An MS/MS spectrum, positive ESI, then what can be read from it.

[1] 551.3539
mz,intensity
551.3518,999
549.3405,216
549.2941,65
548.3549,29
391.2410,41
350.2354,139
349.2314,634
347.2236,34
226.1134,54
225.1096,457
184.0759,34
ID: Tentative composition C29H52NaO8+. This scan alone may not settle the call. RT = 6.5 min

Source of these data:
Source given for the study: animalia
Acquired on: maXis
Preparation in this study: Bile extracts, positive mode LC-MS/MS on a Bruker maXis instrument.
Material: bile
Method: positive mode LC-MS/MS, maXis
Study: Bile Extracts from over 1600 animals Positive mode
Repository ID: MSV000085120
